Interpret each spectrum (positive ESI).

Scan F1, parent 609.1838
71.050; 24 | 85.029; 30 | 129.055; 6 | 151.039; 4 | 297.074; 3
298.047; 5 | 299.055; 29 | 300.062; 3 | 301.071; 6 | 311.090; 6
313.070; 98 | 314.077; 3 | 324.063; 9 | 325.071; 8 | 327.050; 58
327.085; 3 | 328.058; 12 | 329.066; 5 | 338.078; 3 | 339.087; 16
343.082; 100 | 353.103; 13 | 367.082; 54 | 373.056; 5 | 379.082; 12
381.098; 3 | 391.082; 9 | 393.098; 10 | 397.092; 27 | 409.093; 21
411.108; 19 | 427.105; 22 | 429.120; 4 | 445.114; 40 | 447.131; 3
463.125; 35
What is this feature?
[M+H]+ of C28H32O15; a weak lead is COc1cc2oc(-c3ccc(O)c(O)c3)cc(=O)c2c(O)c1C1OC(CO)C(O)C(O)C1OC1OC(C)C(O)C(O)C1O or something close to it. Eluted at 8.5 min.
Assigned peaks: 71.050 C4H7O+; 85.029 C4H5O2+; 129.055 C6H9O3+; 299.055 C16H11O6+; 301.071 C16H13O6+; 313.070 C17H13O6+; 325.071 C18H13O6+; 327.050 C17H11O7+; 328.058 C17H12O7+•; 329.066 C17H13O7+; 339.087 C19H15O6+; 343.082 C18H15O7+; 353.103 C20H17O6+; 367.082 C20H15O7+; 373.056 C18H13O9+; 397.092 C21H17O8+; 411.108 C22H19O8+; 427.105 C22H19O9+; 429.120 C22H21O9+; 445.114 C22H21O10+; 463.125 C22H23O11+

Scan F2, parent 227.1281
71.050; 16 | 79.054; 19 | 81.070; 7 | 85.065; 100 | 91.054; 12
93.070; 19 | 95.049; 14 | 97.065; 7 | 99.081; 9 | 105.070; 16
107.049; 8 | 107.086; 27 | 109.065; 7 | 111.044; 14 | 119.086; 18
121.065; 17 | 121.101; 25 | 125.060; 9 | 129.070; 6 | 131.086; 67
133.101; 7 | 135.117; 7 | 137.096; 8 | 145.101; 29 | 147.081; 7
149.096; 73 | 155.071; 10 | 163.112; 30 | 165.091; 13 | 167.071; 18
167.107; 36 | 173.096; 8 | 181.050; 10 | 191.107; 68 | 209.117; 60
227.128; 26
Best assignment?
[M+H]+ of C12H18O4, probably 12-hydroxyjasmonic acid, O=C(O)CC1CCC(=O)C1CC=CCCO. Eluted at 8.5 min.
Possible structures for C12H18O4 [M+H]+ (probability): 12-hydroxyjasmonic acid, O=C(O)CC1CCC(=O)C1CC=CCCO 0.87; 5-[2-(5-acetyloxolan-2-yl)ethyl]oxolan-2-one, CC(=O)C1CCC(CCC2CCC(=O)O2)O1 0.03; none of these 0.10
Assigned peaks: 71.050 C4H7O+; 79.054 C6H7+; 81.070 C6H9+; 85.065 C5H9O+; 91.054 C7H7+; 93.070 C7H9+; 95.049 C6H7O+; 97.065 C6H9O+; 99.081 C6H11O+; 105.070 C8H9+; 107.049 C7H7O+; 107.086 C8H11+; 109.065 C7H9O+; 111.044 C6H7O2+; 119.086 C9H11+; 121.065 C8H9O+; 125.060 C7H9O2+; 129.070 C10H9+; 131.086 C10H11+; 133.101 C10H13+; 135.117 C10H15+; 137.096 C9H13O+; 145.101 C11H13+; 147.081 C10H11O+; 149.096 C10H13O+; 155.071 C8H11O3+; 163.112 C11H15O+; 165.091 C10H13O2+; 167.071 C9H11O3+; 167.107 C10H15O2+; 173.096 C12H13O+; 191.107 C12H15O2+; 209.117 C12H17O3+; 227.128 precursor

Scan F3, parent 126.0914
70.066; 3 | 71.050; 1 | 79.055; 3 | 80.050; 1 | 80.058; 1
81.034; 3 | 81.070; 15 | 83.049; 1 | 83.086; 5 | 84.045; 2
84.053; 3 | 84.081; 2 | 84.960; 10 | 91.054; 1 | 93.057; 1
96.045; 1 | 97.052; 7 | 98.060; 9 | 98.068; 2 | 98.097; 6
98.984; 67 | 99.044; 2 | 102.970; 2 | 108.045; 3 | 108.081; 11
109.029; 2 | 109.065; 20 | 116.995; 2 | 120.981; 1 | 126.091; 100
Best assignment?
Ion C7H12NO+, likely [M+H]+ of C7H11NO; structure open. Eluted at 8.6 min.

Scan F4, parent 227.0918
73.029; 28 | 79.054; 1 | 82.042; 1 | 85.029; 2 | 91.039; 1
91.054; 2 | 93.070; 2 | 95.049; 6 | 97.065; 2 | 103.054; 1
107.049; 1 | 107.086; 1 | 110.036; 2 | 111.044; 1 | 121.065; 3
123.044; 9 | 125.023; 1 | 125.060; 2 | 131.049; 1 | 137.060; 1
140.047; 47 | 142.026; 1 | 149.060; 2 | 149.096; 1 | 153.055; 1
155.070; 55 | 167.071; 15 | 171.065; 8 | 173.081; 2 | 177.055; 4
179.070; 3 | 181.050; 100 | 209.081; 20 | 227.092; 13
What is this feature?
[M+H]+ of C11H14O5, probably COc1cc(C(=O)CCO)cc(OC)c1O. Eluted at 8.4 min.
Possible structures for C11H14O5 [M+H]+ (probability): COc1cc(C(=O)CCO)cc(OC)c1O 0.73; none of these 0.27
Assigned peaks: 73.029 C3H5O2+; 95.049 C6H7O+; 123.044 C7H7O2+; 140.047 C7H8O3+•; 155.070 C8H11O3+; 167.071 C9H11O3+; 171.065 C8H11O4+; 181.050 C9H9O4+; 209.081 C11H13O4+; 227.092 precursor

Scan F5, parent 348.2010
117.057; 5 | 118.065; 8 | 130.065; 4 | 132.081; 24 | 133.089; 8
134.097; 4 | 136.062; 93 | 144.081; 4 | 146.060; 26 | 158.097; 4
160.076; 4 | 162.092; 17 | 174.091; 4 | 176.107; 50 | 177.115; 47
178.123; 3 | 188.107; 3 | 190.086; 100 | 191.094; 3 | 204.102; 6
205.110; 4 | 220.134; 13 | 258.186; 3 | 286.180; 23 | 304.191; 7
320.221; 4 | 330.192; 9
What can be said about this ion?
Ion formula probably C16H30NO7+. Another ion of the same compound would help confirm this. Eluted at 8.5 min.
Assigned peaks: 158.097 C11H12N+; 160.076 C10H10NO+; 162.092 C10H12NO+; 174.091 C11H12NO+; 176.107 C11H14NO+; 177.115 C11H15NO+•; 190.086 C11H12NO2+; 220.134 C13H18NO2+; 330.192 C16H28NO6+

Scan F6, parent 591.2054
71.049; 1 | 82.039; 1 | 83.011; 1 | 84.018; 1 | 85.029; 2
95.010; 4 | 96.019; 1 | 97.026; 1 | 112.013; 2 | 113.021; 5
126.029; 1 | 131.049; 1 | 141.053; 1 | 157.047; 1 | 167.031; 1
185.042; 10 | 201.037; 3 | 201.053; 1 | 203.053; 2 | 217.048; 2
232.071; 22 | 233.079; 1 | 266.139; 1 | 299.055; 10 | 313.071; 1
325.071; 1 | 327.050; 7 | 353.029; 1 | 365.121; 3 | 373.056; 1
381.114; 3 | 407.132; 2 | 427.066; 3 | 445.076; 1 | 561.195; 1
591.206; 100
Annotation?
[M+Na]+ of C27H36O13; a weak lead is COc1cc(C(O)C(CO)Oc2c(OC)cc(C=CCOC3OC(CO)C(O)C(O)C3O)cc2OC)ccc1O or something close to it. Eluted at 8.5 min.
Assigned peaks: 71.049 C4H7O+; 83.011 C2H4NaO2+; 85.029 C4H5O2+; 95.010 C3H4NaO2+; 113.021 C3H6NaO3+; 157.047 C5H10NaO4+; 167.031 C6H8NaO4+; 185.042 C6H10NaO5+; 201.037 C6H10NaO6+; 203.053 C6H12NaO6+; 217.048 C10H10NaO4+; 232.071 C11H13NaO4+•; 233.079 C11H14NaO4+; 299.055 C16H11O6+; 365.121 C16H22NaO8+; 381.114 C16H22NaO9+; 407.132 C18H24NaO9+; 561.195 C26H34NaO12+; 591.206 precursor

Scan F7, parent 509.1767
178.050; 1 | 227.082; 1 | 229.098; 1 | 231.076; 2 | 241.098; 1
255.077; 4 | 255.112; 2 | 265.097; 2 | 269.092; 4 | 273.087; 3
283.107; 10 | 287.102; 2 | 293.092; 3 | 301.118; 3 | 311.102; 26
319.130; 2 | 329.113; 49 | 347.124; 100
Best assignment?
Ion C23H29N2O11+, likely [M+H]+ of C23H28N2O11; structure open. Eluted at 8.6 min.
Assigned peaks: 255.077 C14H11N2O3+; 283.107 C16H15N2O3+; 311.102 C17H15N2O4+; 329.113 C17H17N2O5+; 347.124 C17H19N2O6+

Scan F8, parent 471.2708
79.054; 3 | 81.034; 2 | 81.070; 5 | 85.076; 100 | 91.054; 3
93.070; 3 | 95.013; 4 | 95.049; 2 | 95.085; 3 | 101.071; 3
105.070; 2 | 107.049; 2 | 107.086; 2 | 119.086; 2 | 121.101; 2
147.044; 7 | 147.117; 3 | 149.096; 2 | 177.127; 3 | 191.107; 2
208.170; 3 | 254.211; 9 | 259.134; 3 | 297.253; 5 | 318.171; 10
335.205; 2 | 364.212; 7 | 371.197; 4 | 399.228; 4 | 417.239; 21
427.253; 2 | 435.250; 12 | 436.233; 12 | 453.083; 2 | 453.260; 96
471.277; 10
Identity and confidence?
Ion formula probably C23H39N2O8+. Eluted at 8.4 min.
Assigned peaks: 81.070 C6H9+; 85.076 C4H9N2+; 95.013 C5H3O2+; 147.044 C9H7O2+; 254.211 C15H28NO2+; 297.253 C17H33N2O2+; 364.212 C20H30NO5+; 399.228 C23H31N2O4+; 417.239 C23H33N2O5+; 435.250 C23H35N2O6+; 436.233 C23H34NO7+; 453.260 C23H37N2O7+

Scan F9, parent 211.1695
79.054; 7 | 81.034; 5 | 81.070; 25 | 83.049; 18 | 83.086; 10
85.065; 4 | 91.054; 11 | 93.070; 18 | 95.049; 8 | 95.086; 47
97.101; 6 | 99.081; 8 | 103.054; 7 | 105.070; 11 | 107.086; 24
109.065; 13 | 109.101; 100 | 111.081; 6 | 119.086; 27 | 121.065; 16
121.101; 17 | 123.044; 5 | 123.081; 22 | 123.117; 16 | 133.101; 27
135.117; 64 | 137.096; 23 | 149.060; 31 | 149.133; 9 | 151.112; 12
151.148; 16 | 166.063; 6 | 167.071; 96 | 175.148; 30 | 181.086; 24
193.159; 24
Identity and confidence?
Ion C13H23O2+, likely [M+H]+ of C13H22O2; structure open. Eluted at 8.4 min.
Assigned peaks: 79.054 C6H7+; 81.034 C5H5O+; 81.070 C6H9+; 83.049 C5H7O+; 83.086 C6H11+; 85.065 C5H9O+; 91.054 C7H7+; 93.070 C7H9+; 95.049 C6H7O+; 95.086 C7H11+; 97.101 C7H13+; 99.081 C6H11O+; 103.054 C8H7+; 105.070 C8H9+; 107.086 C8H11+; 109.065 C7H9O+; 109.101 C8H13+; 111.081 C7H11O+; 123.081 C8H11O+; 123.117 C9H15+; 133.101 C10H13+; 135.117 C10H15+; 137.096 C9H13O+; 149.133 C11H17+; 151.112 C10H15O+; 151.148 C11H19+; 175.148 C13H19+; 193.159 C13H21O+

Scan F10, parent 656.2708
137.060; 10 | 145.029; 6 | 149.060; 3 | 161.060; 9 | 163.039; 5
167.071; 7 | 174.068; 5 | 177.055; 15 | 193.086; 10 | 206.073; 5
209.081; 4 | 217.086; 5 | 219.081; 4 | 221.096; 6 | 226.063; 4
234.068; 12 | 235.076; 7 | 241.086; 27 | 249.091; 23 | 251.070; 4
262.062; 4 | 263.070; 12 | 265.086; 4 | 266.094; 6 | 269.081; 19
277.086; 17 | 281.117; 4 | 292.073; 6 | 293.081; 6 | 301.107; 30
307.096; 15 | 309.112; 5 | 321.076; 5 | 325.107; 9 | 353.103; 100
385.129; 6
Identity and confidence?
Ion C34H42NO12+, likely [M+NH4]+ of C34H38O12; structure open. Eluted at 8.4 min.
Assigned peaks: 137.060 C8H9O2+; 145.029 C9H5O2+; 161.060 C10H9O2+; 163.039 C9H7O3+; 167.071 C9H11O3+; 177.055 C10H9O3+; 193.086 C11H13O3+; 209.081 C11H13O4+; 217.086 C13H13O3+; 221.096 C16H13O+; 234.068 C16H10O2+•; 235.076 C16H11O2+; 241.086 C15H13O3+; 249.091 C17H13O2+; 263.070 C17H11O3+; 265.086 C17H13O3+; 269.081 C16H13O4+; 277.086 C18H13O3+; 281.117 C18H17O3+; 293.081 C18H13O4+; 301.107 C17H17O5+; 307.096 C19H15O4+; 309.112 C19H17O4+; 321.076 C19H13O5+; 325.107 C19H17O5+; 353.103 C20H17O6+; 385.129 C21H21O7+

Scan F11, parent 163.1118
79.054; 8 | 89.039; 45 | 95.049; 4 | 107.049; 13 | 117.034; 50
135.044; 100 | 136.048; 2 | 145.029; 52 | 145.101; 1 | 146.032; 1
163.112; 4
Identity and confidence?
Composition C11H15O+; not identified further. Some main peaks are unassigned, so the spectrum may be mixed. Eluted at 8.6 min.

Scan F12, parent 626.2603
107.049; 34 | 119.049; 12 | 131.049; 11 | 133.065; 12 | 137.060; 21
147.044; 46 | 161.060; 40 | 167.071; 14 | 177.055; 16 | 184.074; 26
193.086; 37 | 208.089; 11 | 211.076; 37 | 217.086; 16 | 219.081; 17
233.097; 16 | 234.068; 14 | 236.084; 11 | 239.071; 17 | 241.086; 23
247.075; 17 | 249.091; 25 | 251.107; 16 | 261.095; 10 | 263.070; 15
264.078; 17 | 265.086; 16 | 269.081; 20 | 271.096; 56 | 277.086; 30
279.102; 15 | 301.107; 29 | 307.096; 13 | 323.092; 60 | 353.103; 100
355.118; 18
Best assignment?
Formula candidates: C33H40NO11+, score 0.51. Assuming C33H40NO11+: fragment formulas: 355.118 C20H19O6+, 353.103 C20H17O6+, 323.092 C19H15O5+, 307.096 C19H15O4+, 301.107 C17H17O5+, 279.102 C18H15O3+, 277.086 C18H13O3+, 271.096 C16H15O4+, 269.081 C16H13O4+, 265.086 C17H13O3+, 263.070 C17H11O3+, 251.107 C17H15O2+, 249.091 C17H13O2+, 247.075 C17H11O2+, 241.086 C15H13O3+, 239.071 C15H11O3+, 233.097 C17H13O+, 219.081 C16H11O+, 217.086 C13H13O3+, 211.076 C14H11O2+, 193.086 C11H13O3+, 177.055 C10H9O3+, 167.071 C9H11O3+, 161.060 C10H9O2+, 147.044 C9H7O2+, 137.060 C8H9O2+, 133.065 C9H9O+, 131.049 C9H7O+, 119.049 C8H7O+, 107.049 C7H7O+. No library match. Eluted at 8.4 min.

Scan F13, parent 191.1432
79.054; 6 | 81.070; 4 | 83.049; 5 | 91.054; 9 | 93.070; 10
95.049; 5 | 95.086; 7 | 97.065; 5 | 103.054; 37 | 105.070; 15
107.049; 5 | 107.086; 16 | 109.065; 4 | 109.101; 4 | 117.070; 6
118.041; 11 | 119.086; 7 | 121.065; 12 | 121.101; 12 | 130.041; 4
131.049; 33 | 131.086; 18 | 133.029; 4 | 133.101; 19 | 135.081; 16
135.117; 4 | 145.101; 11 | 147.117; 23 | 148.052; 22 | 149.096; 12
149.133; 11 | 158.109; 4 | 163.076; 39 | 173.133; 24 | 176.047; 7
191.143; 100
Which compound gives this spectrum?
Composition C13H19O+; not identified further. Eluted at 8.5 min.
Assigned peaks: 79.054 C6H7+; 81.070 C6H9+; 83.049 C5H7O+; 91.054 C7H7+; 93.070 C7H9+; 95.049 C6H7O+; 95.086 C7H11+; 97.065 C6H9O+; 103.054 C8H7+; 105.070 C8H9+; 107.049 C7H7O+; 107.086 C8H11+; 109.065 C7H9O+; 109.101 C8H13+; 117.070 C9H9+; 119.086 C9H11+; 121.065 C8H9O+; 131.086 C10H11+; 133.101 C10H13+; 135.081 C9H11O+; 135.117 C10H15+; 145.101 C11H13+; 147.117 C11H15+; 149.096 C10H13O+; 149.133 C11H17+; 158.109 C12H14+•; 173.133 C13H17+; 191.143 precursor

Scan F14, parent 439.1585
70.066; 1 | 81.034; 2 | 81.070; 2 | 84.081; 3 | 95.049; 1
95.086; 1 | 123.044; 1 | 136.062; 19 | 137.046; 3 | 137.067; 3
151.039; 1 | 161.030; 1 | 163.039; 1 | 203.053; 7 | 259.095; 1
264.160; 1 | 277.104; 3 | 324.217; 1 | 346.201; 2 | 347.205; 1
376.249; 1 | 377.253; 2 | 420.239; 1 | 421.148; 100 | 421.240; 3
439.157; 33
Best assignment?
Ion formula probably C19H28NaO10+. Eluted at 8.4 min.
Assigned peaks: 203.053 C6H12NaO6+; 421.148 C19H26NaO9+; 439.157 precursor

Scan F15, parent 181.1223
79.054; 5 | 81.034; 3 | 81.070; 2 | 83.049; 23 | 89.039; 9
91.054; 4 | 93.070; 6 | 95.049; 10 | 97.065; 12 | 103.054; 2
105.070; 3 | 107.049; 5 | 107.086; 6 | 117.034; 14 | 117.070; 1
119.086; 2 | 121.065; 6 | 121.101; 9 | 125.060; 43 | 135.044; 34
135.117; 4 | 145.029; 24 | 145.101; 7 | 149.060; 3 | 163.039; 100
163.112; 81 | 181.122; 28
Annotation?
Composition C11H17O2+; not identified further. Eluted at 8.6 min.

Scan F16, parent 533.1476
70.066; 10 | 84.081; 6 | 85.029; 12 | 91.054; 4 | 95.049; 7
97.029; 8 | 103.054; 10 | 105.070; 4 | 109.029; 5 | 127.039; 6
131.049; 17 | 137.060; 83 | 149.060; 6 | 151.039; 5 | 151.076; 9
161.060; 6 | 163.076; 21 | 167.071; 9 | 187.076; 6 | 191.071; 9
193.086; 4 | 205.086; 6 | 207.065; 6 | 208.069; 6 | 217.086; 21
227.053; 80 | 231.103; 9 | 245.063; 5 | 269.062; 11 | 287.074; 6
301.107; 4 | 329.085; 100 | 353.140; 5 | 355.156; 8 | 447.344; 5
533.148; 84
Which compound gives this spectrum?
Fragments with one fitting formula: 167.071 C9H11O3+, 127.039 C6H7O3+, 103.054 C8H7+, 97.029 C5H5O2+, 95.049 C6H7O+, 85.029 C4H5O2+, 84.081 C5H10N+, 70.066 C4H8N+. No confident formula. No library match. Eluted at 8.5 min.

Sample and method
Study organism: Solanum lycopersicum
Mass spectrometer: Q Exactive
Study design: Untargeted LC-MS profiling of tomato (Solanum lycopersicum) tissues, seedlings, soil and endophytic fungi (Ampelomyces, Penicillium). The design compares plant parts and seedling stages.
Sample: extract: methanol-water (1:1); method: Scherzo column, positive ESI, Q Exactive
Dataset: Tomato Endophyte Positive Mode
